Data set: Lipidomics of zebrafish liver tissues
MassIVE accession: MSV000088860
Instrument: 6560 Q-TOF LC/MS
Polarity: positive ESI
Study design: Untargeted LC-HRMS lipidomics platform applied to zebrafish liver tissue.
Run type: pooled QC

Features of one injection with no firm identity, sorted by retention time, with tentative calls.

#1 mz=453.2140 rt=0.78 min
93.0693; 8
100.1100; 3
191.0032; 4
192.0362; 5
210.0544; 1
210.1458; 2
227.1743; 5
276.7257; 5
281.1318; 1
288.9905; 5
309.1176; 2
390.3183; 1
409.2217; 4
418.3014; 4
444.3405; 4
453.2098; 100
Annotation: Losses from the precursor: CO2 to 409.2217. By mass alone: 93.0693 C7H9+.

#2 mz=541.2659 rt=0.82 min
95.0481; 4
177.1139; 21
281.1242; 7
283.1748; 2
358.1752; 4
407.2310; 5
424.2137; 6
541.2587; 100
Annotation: Ion formula probably C22H46KO12+. This ion alone may not settle the call.

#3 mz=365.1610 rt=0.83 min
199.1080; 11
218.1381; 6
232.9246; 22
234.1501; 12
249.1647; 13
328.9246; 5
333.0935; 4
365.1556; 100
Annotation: Ion formula probably C14H30KO8+. This ion alone may not settle the call.

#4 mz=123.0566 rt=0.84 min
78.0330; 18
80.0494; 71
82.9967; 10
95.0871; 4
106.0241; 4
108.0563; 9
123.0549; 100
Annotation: [M+H]+ of C6H6N2O, probably Nicotinamide, NC(=O)c1cccnc1. Likely class: Pyridines and derivatives.
Possible structures for C6H6N2O [M+H]+ (probability): Nicotinamide, NC(=O)c1cccnc1: 85% | not listed: 15%
Assigned peaks: m/z 123.0549 C6H7N2O+ (precursor) | m/z 80.0494 C5H6N+ | m/z 78.0330 C5H4N+

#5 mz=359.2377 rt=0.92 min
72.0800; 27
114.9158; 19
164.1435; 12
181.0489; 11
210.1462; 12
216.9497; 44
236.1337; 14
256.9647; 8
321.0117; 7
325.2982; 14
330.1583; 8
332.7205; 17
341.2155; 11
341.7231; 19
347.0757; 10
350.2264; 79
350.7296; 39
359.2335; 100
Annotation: By mass alone: 164.1435 C11H18N+, 72.0800 C4H10N+.

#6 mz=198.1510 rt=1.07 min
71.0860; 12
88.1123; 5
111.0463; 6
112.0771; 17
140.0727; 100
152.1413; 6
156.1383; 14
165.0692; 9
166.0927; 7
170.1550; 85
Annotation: Ion formula probably C11H20NO2+. This ion alone may not settle the call.

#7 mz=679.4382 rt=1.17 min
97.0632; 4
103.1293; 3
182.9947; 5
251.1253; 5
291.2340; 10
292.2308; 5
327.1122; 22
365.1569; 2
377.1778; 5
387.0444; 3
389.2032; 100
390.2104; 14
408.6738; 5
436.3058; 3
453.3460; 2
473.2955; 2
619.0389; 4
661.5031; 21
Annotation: Ion formula probably C38H64O8P+. A better scan would help confirm this. Some main peaks are unassigned, so the spectrum may be mixed.

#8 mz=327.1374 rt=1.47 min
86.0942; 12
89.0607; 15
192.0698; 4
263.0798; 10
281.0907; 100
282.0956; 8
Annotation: Tentatively Ethyl 3-(4-acetamidobenzamido)benzoate, CCOC(=O)c1cccc(NC(=O)c2ccc(NC(C)=O)cc2)c1 or a related isomer (C18H18N2O4, [M+H]+). A better scan would help confirm this.
Possible structures for C18H18N2O4 [M+H]+ (probability): Ethyl 3-(4-acetamidobenzamido)benzoate, CCOC(=O)c1cccc(NC(=O)c2ccc(NC(C)=O)cc2)c1: 9% | ethyl 3-[(3-acetamidobenzoyl)amino]benzoate, CCOC(=O)c1cccc(NC(=O)c2cccc(NC(C)=O)c2)c1: 8% | ethyl 4-[(3-acetamidobenzoyl)amino]benzoate, CCOC(=O)c1ccc(NC(=O)c2cccc(NC(C)=O)c2)cc1: 4% | not listed: 79%
Assigned peaks: m/z 281.0907 C16H13N2O3+ | m/z 263.0798 C16H11N2O2+
